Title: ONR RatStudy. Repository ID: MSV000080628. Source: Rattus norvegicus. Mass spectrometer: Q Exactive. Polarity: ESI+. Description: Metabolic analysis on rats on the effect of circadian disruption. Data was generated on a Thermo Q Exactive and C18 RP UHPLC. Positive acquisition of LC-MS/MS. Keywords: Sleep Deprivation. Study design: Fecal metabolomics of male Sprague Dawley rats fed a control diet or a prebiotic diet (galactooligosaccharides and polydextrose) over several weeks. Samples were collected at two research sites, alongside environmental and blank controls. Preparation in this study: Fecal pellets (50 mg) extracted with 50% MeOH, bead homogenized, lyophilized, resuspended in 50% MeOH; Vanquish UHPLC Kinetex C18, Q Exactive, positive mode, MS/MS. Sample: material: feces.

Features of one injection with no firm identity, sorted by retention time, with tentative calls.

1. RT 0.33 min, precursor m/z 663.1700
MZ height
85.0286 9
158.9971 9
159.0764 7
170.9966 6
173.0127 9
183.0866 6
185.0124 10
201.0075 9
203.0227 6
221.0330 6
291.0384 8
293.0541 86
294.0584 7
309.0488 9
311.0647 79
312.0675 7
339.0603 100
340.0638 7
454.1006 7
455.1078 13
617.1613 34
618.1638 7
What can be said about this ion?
Low-mass fragments fit 159.0764 C6H11N2O3+, 85.0286 C4H5O2+. No formula scored well. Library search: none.

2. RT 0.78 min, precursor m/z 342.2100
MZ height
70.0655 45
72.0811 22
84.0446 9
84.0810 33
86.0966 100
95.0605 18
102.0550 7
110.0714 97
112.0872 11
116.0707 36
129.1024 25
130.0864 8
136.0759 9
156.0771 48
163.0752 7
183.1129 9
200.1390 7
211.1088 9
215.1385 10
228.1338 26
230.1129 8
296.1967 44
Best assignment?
Low-mass fragments fit 116.0707 C5H10NO2+, 102.0550 C4H8NO2+, 95.0605 C5H7N2+, 86.0966 C5H12N+, 84.0810 C5H10N+, 84.0446 C4H6NO+, 72.0811 C4H10N+, 70.0655 C4H8N+. Often a marker: 86.0966 (leucine or isoleucine immonium), 84.0810 (lysine or pipecolate immonium), 70.0655 (proline immonium); isomers are possible. No formula scored well. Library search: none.

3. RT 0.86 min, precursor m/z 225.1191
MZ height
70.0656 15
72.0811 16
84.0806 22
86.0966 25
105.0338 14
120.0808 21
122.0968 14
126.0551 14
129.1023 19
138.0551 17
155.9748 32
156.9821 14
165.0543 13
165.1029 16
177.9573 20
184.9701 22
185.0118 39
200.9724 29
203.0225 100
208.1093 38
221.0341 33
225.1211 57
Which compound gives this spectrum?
Low-mass fragments fit 122.0968 C8H12N+, 86.0966 C5H12N+, 84.0806 C5H10N+, 72.0811 C4H10N+, 70.0656 C4H8N+. Often a marker: 86.0966 (leucine or isoleucine immonium), 84.0806 (lysine or pipecolate immonium); isomers are possible. No formula scored well. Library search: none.

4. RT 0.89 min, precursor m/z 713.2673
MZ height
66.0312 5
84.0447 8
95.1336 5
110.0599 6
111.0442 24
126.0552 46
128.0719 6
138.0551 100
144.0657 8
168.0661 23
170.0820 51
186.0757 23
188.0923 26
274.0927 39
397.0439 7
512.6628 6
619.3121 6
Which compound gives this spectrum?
Best ion formula, uncertain: C28H45N2O19+.
Peak assignments: 397.0439 C9H17O17+; 274.0927 C11H16NO7+; 188.0923 C8H14NO4+; 186.0757 C8H12NO4+; 170.0820 C8H12NO3+; 168.0661 C8H10NO3+; 144.0657 C6H10NO3+; 138.0551 C7H8NO2+; 126.0552 C6H8NO2+; 111.0442 C6H7O2+; 110.0599 C6H8NO+; 84.0447 C4H6NO+

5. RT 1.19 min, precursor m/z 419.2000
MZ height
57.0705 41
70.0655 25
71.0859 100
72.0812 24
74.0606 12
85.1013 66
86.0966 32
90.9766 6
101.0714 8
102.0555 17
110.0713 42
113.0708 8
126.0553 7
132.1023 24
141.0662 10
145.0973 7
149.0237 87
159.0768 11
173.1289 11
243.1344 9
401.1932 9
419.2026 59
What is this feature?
Low-mass fragments fit 145.0973 C6H13N2O2+, 132.1023 C6H14NO2+, 113.0708 C5H9N2O+, 102.0555 C4H8NO2+, 101.0714 C4H9N2O+, 86.0966 C5H12N+, 85.1013 C6H13+, 74.0606 C3H8NO+, 72.0812 C4H10N+, 71.0859 C5H11+, 70.0655 C4H8N+, 57.0705 C4H9+. Often a marker: 86.0966 (leucine or isoleucine immonium), 70.0655 (proline immonium); isomers are possible. No formula scored well. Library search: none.

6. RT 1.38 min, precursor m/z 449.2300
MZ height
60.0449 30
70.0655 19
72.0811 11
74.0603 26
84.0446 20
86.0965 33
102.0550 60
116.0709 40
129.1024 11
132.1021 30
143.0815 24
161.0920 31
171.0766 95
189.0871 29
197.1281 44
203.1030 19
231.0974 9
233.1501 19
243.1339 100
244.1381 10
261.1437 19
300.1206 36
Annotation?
Low-mass fragments fit 161.0920 C6H13N2O3+, 143.0815 C6H11N2O2+, 116.0709 C5H10NO2+, 102.0550 C4H8NO2+, 86.0965 C5H12N+, 84.0446 C4H6NO+, 74.0603 C3H8NO+, 72.0811 C4H10N+, 70.0655 C4H8N+, 60.0449 C2H6NO+. Often a marker: 86.0965 (leucine or isoleucine immonium), 84.0446 (glutamate or glutamine fragment), 70.0655 (proline immonium); isomers are possible. Formula candidates: C23H33N2O7+ 0.10. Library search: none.

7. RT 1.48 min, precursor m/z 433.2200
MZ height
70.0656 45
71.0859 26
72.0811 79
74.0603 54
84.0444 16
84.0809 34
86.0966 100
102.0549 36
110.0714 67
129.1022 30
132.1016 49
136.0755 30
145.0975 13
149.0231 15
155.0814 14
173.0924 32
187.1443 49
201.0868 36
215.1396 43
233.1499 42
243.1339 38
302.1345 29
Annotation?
Low-mass fragments fit 102.0549 C4H8NO2+, 86.0966 C5H12N+, 84.0809 C5H10N+, 84.0444 C4H6NO+, 74.0603 C3H8NO+, 72.0811 C4H10N+, 71.0859 C5H11+, 70.0656 C4H8N+. Often a marker: 86.0966 (leucine or isoleucine immonium), 84.0809 (lysine or pipecolate immonium), 84.0444 (glutamate or glutamine fragment); isomers are possible. No formula scored well. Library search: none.

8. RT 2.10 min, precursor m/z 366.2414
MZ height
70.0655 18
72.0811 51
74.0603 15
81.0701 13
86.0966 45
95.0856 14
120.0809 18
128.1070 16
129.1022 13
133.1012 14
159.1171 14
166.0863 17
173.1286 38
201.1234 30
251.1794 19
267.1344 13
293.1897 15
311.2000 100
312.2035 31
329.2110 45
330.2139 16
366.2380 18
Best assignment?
Low-mass fragments fit 159.1171 C12H15+, 133.1012 C10H13+, 120.0809 C8H10N+, 95.0856 C7H11+, 86.0966 C5H12N+, 81.0701 C6H9+, 74.0603 C3H8NO+, 72.0811 C4H10N+, 70.0655 C4H8N+. Often a marker: 120.0809 (phenylalanine immonium), 86.0966 (leucine or isoleucine immonium), 70.0655 (proline immonium); isomers are possible. No formula scored well. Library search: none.

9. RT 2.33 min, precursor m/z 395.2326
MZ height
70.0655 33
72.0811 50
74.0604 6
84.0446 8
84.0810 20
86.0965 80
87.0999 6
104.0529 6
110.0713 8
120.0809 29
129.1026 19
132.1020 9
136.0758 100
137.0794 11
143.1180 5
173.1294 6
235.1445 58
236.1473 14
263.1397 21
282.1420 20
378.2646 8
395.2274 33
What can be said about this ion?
Formula candidates: C24H31N2O3+ 0.59. The first would be C24H30N2O3 as [M+H]+. Assuming C24H31N2O3+: main product ions: 263.1397 C14H19N2O3+, 235.1445 C13H19N2O2+, 173.1294 C8H17N2O2+, 143.1180 C7H15N2O+, 136.0758 C8H10NO+, 132.1020 C6H14NO2+, 129.1026 C6H13N2O+, 120.0809 C8H10N+, 86.0965 C5H12N+, 84.0810 C5H10N+, 84.0446 C4H6NO+, 74.0604 C3H8NO+, 72.0811 C4H10N+, 70.0655 C4H8N+. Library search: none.

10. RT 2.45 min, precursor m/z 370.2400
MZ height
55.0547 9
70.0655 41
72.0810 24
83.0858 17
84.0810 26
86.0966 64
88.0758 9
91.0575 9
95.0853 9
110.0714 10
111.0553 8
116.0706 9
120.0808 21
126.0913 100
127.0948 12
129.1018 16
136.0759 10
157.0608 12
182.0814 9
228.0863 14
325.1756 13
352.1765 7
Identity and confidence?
Low-mass fragments fit 157.0608 C6H9N2O3+, 120.0808 C8H10N+, 116.0706 C5H10NO2+, 111.0553 C5H7N2O+, 95.0853 C7H11+, 88.0758 C4H10NO+, 86.0966 C5H12N+, 84.0810 C5H10N+, 83.0858 C6H11+, 72.0810 C4H10N+, 70.0655 C4H8N+, 55.0547 C4H7+. Often a marker: 120.0808 (phenylalanine immonium), 86.0966 (leucine or isoleucine immonium), 84.0810 (lysine or pipecolate immonium); isomers are possible. Formula candidates: C23H32NO3+ 0.09. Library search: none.

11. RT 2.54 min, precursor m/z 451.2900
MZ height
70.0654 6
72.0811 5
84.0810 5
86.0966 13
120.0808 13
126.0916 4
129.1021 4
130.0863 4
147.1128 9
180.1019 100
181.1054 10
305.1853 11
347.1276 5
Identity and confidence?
Low-mass fragments fit 147.1128 C6H15N2O2+, 120.0808 C8H10N+, 86.0966 C5H12N+, 72.0811 C4H10N+, 70.0654 C4H8N+. No formula scored well. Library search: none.

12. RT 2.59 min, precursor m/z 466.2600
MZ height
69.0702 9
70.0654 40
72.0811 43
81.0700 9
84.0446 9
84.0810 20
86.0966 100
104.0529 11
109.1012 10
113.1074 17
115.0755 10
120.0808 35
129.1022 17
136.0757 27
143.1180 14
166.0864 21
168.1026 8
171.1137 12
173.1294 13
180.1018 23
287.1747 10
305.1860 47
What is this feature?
Best ion formula, uncertain: C28H36NO5+. The call may need more than this one scan.
Peak assignments: 180.1018 C10H14NO2+; 168.1026 C9H14NO2+; 166.0864 C9H12NO2+; 136.0757 C8H10NO+; 120.0808 C8H10N+; 115.0755 C6H11O2+; 109.1012 C8H13+; 86.0966 C5H12N+; 84.0810 C5H10N+; 84.0446 C4H6NO+; 81.0700 C6H9+; 72.0811 C4H10N+; 70.0654 C4H8N+; 69.0702 C5H9+

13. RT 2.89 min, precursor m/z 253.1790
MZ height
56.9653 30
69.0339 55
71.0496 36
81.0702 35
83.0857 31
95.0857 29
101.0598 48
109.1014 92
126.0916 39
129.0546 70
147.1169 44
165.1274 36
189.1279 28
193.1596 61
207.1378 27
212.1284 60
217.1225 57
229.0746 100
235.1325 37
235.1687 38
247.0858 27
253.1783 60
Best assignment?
Ion formula C15H25O3+; adduct and structure open.
Peak assignments: 253.1783 precursor; 235.1687 C15H23O2+ loss of H2O; 207.1378 C13H19O2+ loss of C2H6O; 193.1596 C13H21O+ loss of C2H4O2; 189.1279 C13H17O+ loss of C2H8O2; 165.1274 C11H17O+ loss of C4H8O2; 147.1169 C11H15+; 129.0546 C6H9O3+; 109.1014 C8H13+; 101.0598 C5H9O2+; 95.0857 C7H11+; 83.0857 C6H11+; 81.0702 C6H9+; 71.0496 C4H7O+; 69.0339 C4H5O+

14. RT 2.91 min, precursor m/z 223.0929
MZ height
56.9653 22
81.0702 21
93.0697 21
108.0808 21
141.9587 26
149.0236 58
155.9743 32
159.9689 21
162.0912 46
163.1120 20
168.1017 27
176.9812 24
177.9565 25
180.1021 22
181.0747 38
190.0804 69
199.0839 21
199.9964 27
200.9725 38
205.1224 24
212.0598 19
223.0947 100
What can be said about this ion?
Best ion formula, uncertain: C10H16NaO4+. Another ion of the same compound would help confirm this. Some main peaks are unassigned, so the spectrum may be mixed.

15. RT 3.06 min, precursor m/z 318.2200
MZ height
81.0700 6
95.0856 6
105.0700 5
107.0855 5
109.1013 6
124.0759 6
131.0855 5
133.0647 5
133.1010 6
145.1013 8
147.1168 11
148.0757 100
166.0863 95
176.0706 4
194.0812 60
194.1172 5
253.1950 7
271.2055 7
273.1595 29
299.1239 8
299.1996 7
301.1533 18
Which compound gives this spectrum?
Low-mass fragments fit 147.1168 C11H15+, 145.1013 C11H13+, 133.1010 C10H13+, 131.0855 C10H11+, 109.1013 C8H13+, 105.0700 C8H9+, 95.0856 C7H11+, 81.0700 C6H9+. No formula scored well. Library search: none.

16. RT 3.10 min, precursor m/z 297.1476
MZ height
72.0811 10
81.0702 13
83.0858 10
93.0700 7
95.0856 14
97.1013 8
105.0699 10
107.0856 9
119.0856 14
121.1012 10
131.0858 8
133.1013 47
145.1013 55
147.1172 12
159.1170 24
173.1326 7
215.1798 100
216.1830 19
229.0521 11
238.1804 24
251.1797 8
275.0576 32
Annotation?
Best ion formula, uncertain: C17H22NaO3+. Another ion of the same compound would help confirm this.

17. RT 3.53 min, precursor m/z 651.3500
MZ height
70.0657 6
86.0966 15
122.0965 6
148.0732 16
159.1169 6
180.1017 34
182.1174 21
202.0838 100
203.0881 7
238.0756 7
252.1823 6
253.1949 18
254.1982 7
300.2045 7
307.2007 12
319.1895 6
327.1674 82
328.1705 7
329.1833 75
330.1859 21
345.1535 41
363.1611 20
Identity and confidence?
Low-mass fragments fit 159.1169 C12H15+, 122.0965 C8H12N+, 86.0966 C5H12N+, 70.0657 C4H8N+. No formula scored well. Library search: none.

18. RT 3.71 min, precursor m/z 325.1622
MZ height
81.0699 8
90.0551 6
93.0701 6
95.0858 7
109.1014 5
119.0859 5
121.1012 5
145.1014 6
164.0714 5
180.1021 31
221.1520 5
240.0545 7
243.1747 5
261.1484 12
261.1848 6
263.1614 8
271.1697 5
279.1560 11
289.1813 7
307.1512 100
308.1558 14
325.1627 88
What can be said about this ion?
Best ion formula, uncertain: C15H26NaO6+.
Peak assignments: 325.1627 precursor; 307.1512 C15H24NaO5+ loss of H2O; 279.1560 C14H24NaO4+ loss of CH2O2; 263.1614 C14H24NaO3+ loss of CH2O3; 221.1520 C12H22NaO2+; 145.1014 C11H13+; 121.1012 C9H13+; 119.0859 C9H11+; 109.1014 C8H13+; 95.0858 C7H11+; 93.0701 C7H9+; 81.0699 C6H9+

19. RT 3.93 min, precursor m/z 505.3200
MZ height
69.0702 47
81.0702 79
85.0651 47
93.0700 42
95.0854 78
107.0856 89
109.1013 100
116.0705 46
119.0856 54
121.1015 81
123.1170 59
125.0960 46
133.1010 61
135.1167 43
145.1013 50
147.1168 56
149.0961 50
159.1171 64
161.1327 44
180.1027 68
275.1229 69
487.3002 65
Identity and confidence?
Low-mass fragments fit 161.1327 C12H17+, 159.1171 C12H15+, 147.1168 C11H15+, 145.1013 C11H13+, 135.1167 C10H15+, 133.1010 C10H13+, 123.1170 C9H15+, 121.1015 C9H13+, 119.0856 C9H11+, 116.0705 C5H10NO2+, 109.1013 C8H13+, 107.0856 C8H11+, 95.0854 C7H11+, 93.0700 C7H9+, 85.0651 C5H9O+, 81.0702 C6H9+, 69.0702 C5H9+. No formula scored well. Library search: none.

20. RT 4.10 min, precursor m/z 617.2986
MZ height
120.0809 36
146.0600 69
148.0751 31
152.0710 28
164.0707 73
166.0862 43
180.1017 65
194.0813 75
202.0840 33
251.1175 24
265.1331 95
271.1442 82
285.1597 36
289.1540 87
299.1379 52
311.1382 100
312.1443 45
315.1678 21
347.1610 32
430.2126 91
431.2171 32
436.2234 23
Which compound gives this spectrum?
Best ion formula, uncertain: C34H41N4O7+.
Peak assignments: 436.2234 C25H30N3O4+; 430.2126 C26H28N3O3+; 347.1610 C18H23N2O5+; 311.1382 C18H19N2O3+; 299.1379 C17H19N2O3+; 289.1540 C16H21N2O3+; 285.1597 C17H21N2O2+; 271.1442 C16H19N2O2+; 265.1331 C17H17N2O+; 251.1175 C16H15N2O+; 194.0813 C10H12NO3+; 180.1017 C10H14NO2+; 166.0862 C9H12NO2+; 164.0707 C9H10NO2+; 152.0710 C8H10NO2+; 148.0751 C9H10NO+; 146.0600 C9H8NO+; 120.0809 C8H10N+

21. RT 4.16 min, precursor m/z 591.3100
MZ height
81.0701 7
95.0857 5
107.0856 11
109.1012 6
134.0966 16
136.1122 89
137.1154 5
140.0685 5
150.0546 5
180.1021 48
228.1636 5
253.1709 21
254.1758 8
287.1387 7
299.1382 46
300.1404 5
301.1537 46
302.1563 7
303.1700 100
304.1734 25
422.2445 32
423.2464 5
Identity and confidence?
Low-mass fragments fit 136.1122 C9H14N+, 134.0966 C9H12N+, 109.1012 C8H13+, 107.0856 C8H11+, 81.0701 C6H9+. No formula scored well. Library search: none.

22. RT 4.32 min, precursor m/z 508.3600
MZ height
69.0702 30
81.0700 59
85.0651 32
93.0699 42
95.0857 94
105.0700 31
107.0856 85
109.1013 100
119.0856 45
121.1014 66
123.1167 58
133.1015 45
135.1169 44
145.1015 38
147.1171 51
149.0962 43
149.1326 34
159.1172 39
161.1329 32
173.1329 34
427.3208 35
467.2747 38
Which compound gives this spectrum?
Best ion formula, uncertain: C29H50NO6+. Another ion of the same compound would help confirm this.
Peak assignments: 427.3208 C28H43O3+ loss of CH7NO3; 173.1329 C13H17+; 161.1329 C12H17+; 159.1172 C12H15+; 149.1326 C11H17+; 149.0962 C10H13O+; 147.1171 C11H15+; 145.1015 C11H13+; 135.1169 C10H15+; 133.1015 C10H13+; 123.1167 C9H15+; 121.1014 C9H13+; 119.0856 C9H11+; 109.1013 C8H13+; 107.0856 C8H11+; 105.0700 C8H9+; 95.0857 C7H11+; 93.0699 C7H9+; 85.0651 C5H9O+; 81.0700 C6H9+; 69.0702 C5H9+
